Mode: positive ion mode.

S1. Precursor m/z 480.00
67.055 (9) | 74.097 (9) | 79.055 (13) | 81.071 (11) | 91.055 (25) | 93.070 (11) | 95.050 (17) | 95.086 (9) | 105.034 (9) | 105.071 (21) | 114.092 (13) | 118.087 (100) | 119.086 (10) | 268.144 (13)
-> By mass alone: 119.086 C9H11+, 118.087 C5H12NO2+, 114.092 C6H12NO+. No confident formula. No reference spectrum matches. RT = 371 s

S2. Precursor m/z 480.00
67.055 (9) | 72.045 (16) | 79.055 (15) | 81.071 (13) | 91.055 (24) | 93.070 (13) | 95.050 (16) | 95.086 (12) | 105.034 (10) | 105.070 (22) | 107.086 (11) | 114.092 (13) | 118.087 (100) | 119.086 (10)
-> By mass alone: 119.086 C9H11+, 118.087 C5H12NO2+, 114.092 C6H12NO+, 107.086 C8H11+. No confident formula. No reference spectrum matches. RT = 465 s

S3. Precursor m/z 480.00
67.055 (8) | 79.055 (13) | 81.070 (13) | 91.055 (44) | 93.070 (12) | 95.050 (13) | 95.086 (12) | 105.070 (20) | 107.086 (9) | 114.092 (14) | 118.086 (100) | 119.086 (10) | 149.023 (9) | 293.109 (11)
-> By mass alone: 119.086 C9H11+, 118.086 C5H12NO2+, 114.092 C6H12NO+, 107.086 C8H11+, 105.070 C8H9+. No confident formula. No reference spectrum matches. RT = 559 s

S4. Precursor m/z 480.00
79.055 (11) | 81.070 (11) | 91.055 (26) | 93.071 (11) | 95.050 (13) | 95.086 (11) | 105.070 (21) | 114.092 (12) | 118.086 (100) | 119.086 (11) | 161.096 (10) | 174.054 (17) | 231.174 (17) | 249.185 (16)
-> By mass alone: 119.086 C9H11+, 118.086 C5H12NO2+, 114.092 C6H12NO+, 105.070 C8H9+, 95.050 C6H7O+. No confident formula. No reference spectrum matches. RT = 607 s

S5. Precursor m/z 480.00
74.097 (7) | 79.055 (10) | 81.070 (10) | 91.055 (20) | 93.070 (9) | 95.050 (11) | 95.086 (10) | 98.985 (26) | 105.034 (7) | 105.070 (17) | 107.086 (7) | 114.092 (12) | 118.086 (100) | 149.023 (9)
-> By mass alone: 118.086 C5H12NO2+, 114.092 C6H12NO+, 107.086 C8H11+, 105.070 C8H9+, 91.055 C7H7+. No confident formula. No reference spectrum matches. RT = 653 s

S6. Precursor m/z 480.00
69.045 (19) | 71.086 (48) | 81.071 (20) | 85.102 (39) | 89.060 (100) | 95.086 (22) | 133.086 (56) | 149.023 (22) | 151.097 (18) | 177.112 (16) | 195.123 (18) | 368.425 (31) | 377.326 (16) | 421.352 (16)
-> By mass alone: 151.097 C6H15O4+, 133.086 C6H13O3+. No confident formula. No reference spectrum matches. RT = 739 s

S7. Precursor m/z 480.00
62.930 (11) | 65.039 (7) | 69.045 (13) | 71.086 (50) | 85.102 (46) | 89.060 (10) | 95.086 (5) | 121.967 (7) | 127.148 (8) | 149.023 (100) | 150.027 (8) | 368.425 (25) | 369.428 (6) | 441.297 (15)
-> By mass alone: 127.148 C9H19+. No confident formula. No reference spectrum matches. RT = 780 s

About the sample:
Study organism: Water
Preparation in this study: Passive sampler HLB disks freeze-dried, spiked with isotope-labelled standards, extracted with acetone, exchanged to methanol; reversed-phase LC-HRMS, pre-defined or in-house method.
Material: river water passive sampler extract
Method: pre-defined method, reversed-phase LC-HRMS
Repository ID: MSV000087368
